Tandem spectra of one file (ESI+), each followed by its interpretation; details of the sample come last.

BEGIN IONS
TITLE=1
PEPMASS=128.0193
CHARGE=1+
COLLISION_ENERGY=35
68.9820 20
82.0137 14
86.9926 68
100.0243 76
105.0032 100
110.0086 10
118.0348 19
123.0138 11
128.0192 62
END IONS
Probably not a sample metabolite as such: magnesium adduct ion, MgC3H6NO3+. (p = 0.73). Retention time: 50 s.

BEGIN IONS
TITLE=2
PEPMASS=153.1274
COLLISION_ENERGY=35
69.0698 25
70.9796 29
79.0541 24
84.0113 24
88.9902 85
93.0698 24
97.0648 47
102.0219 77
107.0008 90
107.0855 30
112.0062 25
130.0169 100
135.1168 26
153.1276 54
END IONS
Precursor loses C2H6O to 107.0855, C4H8 to 97.0648. Peaks explained: 107.0855 C8H11+, 97.0648 C6H9O+. C10H17O+; most likely C10H16O as [M+H]+. No structure assigned. Much of the strong signal is not assigned to this ion. The spectrum may be mixed. Retention time: 49 s.

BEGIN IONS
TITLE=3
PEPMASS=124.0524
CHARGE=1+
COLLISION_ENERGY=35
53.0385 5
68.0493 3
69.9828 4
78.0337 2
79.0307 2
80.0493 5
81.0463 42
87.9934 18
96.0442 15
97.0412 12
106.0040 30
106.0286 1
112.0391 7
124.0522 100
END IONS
Precursor loses HCN to 97.0412, HNCO to 81.0463. By mass alone: 80.0493 C5H6N+, 68.0493 C4H6N+, 53.0385 C4H5+. Formula: undetermined. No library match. Retention time: 48 s.

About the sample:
Sample origin: Homo sapiens
Acquired on: Thermo Orbitrap Fusion Lumos Tribrid
Sample metadata: material: pre-infusion CD19 CAR-T cells; clinical group: leukemia; method: reversed-phase positive mode; outcome: Short term responders; sample source: CAR-T cells
Project: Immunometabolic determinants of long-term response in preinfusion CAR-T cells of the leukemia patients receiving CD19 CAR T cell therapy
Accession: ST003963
